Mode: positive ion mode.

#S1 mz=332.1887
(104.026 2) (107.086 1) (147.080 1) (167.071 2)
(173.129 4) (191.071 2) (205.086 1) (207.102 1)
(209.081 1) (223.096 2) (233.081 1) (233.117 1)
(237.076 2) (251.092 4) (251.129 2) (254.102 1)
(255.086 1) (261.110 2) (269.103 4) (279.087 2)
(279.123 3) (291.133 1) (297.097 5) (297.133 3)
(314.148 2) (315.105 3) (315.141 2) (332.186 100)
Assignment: By mass alone: 107.086 C8H11+. Formula: undetermined. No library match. It comes off at 2.8 min.

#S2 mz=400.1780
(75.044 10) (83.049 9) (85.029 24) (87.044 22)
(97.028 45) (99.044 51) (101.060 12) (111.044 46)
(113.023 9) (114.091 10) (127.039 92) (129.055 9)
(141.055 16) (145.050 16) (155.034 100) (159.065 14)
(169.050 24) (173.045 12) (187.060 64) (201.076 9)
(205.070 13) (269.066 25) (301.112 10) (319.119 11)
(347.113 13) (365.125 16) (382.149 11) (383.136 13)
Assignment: By mass alone: 173.045 C7H9O5+, 169.050 C8H9O4+, 159.065 C7H11O4+, 155.034 C7H7O4+, 145.050 C6H9O4+, 141.055 C7H9O3+, 129.055 C6H9O3+, 127.039 C6H7O3+, 114.091 C6H12NO+, 113.023 C5H5O3+, 111.044 C6H7O2+, 101.060 C5H9O2+, 99.044 C5H7O2+, 97.028 C5H5O2+, 87.044 C4H7O2+, 85.029 C4H5O2+, 83.049 C5H7O+, 75.044 C3H7O2+. Formula candidates: C19H30NO6S+ 0.12. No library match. It comes off at 2.4 min.

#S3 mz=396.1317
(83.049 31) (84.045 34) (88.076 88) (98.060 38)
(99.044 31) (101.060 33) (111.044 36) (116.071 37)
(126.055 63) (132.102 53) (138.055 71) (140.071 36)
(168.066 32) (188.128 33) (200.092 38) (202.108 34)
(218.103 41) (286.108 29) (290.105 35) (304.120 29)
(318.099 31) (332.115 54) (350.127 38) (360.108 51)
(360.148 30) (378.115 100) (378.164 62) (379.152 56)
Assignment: Losses from the precursor: CH2O2 to 350.127, CH2O2 + H2O to 332.115. By mass alone: 168.066 C8H10NO3+, 140.071 C7H10NO2+, 138.055 C7H8NO2+, 132.102 C6H14NO2+, 126.055 C6H8NO2+, 116.071 C5H10NO2+, 111.044 C6H7O2+, 101.060 C5H9O2+, 99.044 C5H7O2+, 98.060 C5H8NO+, 88.076 C4H10NO+, 84.045 C4H6NO+, 83.049 C5H7O+. Formula: undetermined. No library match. It comes off at 2.4 min.

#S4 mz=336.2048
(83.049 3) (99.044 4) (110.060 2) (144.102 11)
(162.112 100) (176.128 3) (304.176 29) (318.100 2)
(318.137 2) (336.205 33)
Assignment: By mass alone: 162.112 C7H16NO3+, 144.102 C7H14NO2+. Formula: undetermined. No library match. It comes off at 1.7 min.

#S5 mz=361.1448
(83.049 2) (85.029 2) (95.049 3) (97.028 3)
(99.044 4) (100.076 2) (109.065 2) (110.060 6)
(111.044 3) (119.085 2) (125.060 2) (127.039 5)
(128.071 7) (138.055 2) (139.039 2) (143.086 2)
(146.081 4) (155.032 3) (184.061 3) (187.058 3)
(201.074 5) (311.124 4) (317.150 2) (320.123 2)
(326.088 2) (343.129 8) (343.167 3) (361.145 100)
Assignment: By mass alone: 146.081 C6H12NO3+, 143.086 C11H11+, 139.039 C7H7O3+, 138.055 C7H8NO2+, 128.071 C6H10NO2+, 127.039 C6H7O3+, 125.060 C7H9O2+, 119.085 C9H11+, 111.044 C6H7O2+, 110.060 C6H8NO+, 109.065 C7H9O+, 100.076 C5H10NO+, 99.044 C5H7O2+, 97.028 C5H5O2+, 95.049 C6H7O+, 85.029 C4H5O2+, 83.049 C5H7O+. Formula: undetermined. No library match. It comes off at 2.0 min.

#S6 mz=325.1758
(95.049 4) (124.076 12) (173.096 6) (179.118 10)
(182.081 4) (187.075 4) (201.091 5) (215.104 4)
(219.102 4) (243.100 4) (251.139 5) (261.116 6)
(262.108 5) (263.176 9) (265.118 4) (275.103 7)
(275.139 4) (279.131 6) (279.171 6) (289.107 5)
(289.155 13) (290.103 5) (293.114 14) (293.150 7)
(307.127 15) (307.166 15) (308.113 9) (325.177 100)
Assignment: Best ion formula, uncertain: C16H25N2O5+. A better scan would help confirm this. It comes off at 2.8 min.
Annotated peaks: 95.049: C6H7O+ | 124.076: C7H10NO+ | 173.096: C12H13O+ | 179.118: C10H15N2O+ | 182.081: C9H12NO3+ | 201.091: C13H13O2+ | 219.102: C13H15O3+ | 251.139: C13H19N2O3+ loss of C3H6O2 | 262.108: C14H16NO4+ loss of C2H9NO | 263.176: C15H23N2O2+ loss of CH2O3 | 265.118: C13H17N2O4+ loss of C3H8O | 275.139: C15H19N2O3+ loss of CH6O2 | 279.171: C15H23N2O3+ loss of CH2O2 | 289.155: C16H21N2O3+ loss of 2 H2O | 293.150: C15H21N2O4+ loss of CH4O | 307.166: C16H23N2O4+ loss of H2O | 325.177: precursor

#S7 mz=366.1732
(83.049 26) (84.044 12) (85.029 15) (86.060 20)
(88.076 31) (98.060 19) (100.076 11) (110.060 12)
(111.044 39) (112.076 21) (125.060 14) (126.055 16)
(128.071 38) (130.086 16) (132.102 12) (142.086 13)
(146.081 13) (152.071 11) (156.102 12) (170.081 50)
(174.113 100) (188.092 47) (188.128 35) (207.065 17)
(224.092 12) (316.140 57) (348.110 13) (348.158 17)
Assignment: By mass alone: 174.113 C8H16NO3+, 170.081 C8H12NO3+, 156.102 C8H14NO2+, 152.071 C8H10NO2+, 146.081 C6H12NO3+, 142.086 C7H12NO2+, 132.102 C6H14NO2+, 130.086 C6H12NO2+, 128.071 C6H10NO2+, 126.055 C6H8NO2+, 125.060 C7H9O2+, 112.076 C6H10NO+, 111.044 C6H7O2+, 110.060 C6H8NO+, 100.076 C5H10NO+, 98.060 C5H8NO+, 88.076 C4H10NO+, 86.060 C4H8NO+, 85.029 C4H5O2+, 84.044 C4H6NO+, 83.049 C5H7O+. Formula: undetermined. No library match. It comes off at 2.2 min.

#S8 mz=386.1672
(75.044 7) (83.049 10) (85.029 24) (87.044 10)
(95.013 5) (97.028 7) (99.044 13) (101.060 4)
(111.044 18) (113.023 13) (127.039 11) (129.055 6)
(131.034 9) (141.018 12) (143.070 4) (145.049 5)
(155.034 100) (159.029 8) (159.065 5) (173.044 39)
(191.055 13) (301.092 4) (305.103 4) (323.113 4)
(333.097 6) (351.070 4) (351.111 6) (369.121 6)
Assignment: Best ion formula, uncertain: C14H28NO11+. A better scan would help confirm this. It comes off at 1.8 min.
Annotated peaks: 75.044: C3H7O2+ | 83.049: C5H7O+ | 85.029: C4H5O2+ | 87.044: C4H7O2+ | 95.013: C5H3O2+ | 97.028: C5H5O2+ | 99.044: C5H7O2+ | 111.044: C6H7O2+ | 113.023: C5H5O3+ | 127.039: C6H7O3+ | 129.055: C6H9O3+ | 131.034: C5H7O4+ | 141.018: C6H5O4+ | 145.049: C6H9O4+ | 155.034: C7H7O4+ | 159.029: C6H7O5+ | 159.065: C7H11O4+ | 173.044: C7H9O5+ | 191.055: C7H11O6+ | 301.092: C13H17O8+ loss of CH11NO3

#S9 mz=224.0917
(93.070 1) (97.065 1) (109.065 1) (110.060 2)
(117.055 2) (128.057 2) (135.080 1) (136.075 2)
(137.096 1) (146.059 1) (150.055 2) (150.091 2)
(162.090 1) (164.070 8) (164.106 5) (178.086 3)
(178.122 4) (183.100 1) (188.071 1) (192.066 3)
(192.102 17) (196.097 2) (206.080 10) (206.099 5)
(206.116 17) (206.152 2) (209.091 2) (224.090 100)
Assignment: Losses from the precursor: CH4O to 192.066, CH2O2 to 178.086, C2H4O2 to 164.070, C2H2O3 to 150.091. By mass alone: 150.091 C9H12NO+, 136.075 C8H10NO+, 117.055 C5H9O3+, 110.060 C6H8NO+, 109.065 C7H9O+, 97.065 C6H9O+, 93.070 C7H9+. Formula: undetermined. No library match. It comes off at 2.9 min.

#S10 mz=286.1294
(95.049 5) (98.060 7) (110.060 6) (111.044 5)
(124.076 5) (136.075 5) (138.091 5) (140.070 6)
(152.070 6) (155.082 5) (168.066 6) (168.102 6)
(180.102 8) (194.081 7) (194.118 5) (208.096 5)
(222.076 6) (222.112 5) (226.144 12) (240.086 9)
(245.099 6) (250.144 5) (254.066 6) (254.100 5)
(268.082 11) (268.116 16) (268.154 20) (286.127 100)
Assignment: Losses from the precursor: C6H10O5 to 124.076. By mass alone: 168.066 C8H10NO3+, 152.070 C8H10NO2+, 138.091 C8H12NO+, 124.076 C7H10NO+, 111.044 C6H7O2+, 110.060 C6H8NO+, 98.060 C5H8NO+, 95.049 C6H7O+. Formula: undetermined. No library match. It comes off at 2.0 min.

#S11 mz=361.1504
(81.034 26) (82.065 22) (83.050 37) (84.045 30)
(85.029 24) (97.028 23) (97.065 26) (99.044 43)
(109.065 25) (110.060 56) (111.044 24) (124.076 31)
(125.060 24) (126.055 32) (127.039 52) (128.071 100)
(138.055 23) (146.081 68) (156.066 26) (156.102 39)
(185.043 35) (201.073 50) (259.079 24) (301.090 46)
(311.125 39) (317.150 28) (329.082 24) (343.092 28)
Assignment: By mass alone: 156.102 C8H14NO2+, 156.066 C7H10NO3+, 146.081 C6H12NO3+, 138.055 C7H8NO2+, 128.071 C6H10NO2+, 127.039 C6H7O3+, 126.055 C6H8NO2+, 125.060 C7H9O2+, 124.076 C7H10NO+, 111.044 C6H7O2+, 110.060 C6H8NO+, 109.065 C7H9O+, 99.044 C5H7O2+, 97.065 C6H9O+, 97.028 C5H5O2+, 85.029 C4H5O2+, 84.045 C4H6NO+, 83.050 C5H7O+, 82.065 C5H8N+, 81.034 C5H5O+. Formula candidates: C17H21N4O5+ 0.21. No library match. It comes off at 2.1 min.

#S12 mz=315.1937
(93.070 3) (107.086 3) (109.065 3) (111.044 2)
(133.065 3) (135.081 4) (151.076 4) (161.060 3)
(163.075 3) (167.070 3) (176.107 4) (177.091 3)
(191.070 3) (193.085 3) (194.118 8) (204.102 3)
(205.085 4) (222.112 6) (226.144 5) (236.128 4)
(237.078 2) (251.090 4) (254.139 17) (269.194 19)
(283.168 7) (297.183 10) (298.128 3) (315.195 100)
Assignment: Losses from the precursor: H2O to 297.183, CH4O to 283.168. By mass alone: 167.070 C9H11O3+, 151.076 C9H11O2+, 135.081 C9H11O+, 111.044 C6H7O2+, 109.065 C7H9O+, 107.086 C8H11+, 93.070 C7H9+. Formula: undetermined. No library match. It comes off at 2.6 min.

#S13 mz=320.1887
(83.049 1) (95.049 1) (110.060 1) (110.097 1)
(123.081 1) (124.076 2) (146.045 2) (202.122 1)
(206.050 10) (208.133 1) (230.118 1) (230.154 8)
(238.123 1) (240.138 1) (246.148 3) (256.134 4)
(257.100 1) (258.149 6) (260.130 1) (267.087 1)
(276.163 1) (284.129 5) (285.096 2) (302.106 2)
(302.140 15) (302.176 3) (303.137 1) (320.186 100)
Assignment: By mass alone: 110.097 C7H12N+, 110.060 C6H8NO+, 95.049 C6H7O+, 83.049 C5H7O+. Formula: undetermined. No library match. It comes off at 2.3 min.

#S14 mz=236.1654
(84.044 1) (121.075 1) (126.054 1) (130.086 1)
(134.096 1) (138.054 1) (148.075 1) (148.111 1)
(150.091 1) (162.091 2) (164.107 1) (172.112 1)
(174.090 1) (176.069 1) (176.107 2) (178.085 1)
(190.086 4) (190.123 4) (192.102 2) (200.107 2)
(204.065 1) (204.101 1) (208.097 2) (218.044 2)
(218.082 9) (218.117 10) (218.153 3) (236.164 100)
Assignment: Best ion formula, uncertain: C14H22NO2+. It comes off at 2.3 min.

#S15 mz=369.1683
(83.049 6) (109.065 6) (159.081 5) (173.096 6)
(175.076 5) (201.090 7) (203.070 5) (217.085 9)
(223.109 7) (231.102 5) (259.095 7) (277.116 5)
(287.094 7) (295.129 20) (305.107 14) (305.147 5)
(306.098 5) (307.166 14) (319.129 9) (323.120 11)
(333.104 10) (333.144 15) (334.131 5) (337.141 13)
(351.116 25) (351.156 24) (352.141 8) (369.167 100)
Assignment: Losses from the precursor: NH3 to 352.141, H2O + NH3 to 334.131. By mass alone: 109.065 C7H9O+, 83.049 C5H7O+. Formula: undetermined. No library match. It comes off at 2.4 min.

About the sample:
Source given for the study: environmental samples
Acquired on: Q Exactive
This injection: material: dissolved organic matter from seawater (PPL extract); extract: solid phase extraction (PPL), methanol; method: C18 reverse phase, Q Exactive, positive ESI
Project: Lab ETNP 2017 and 2018
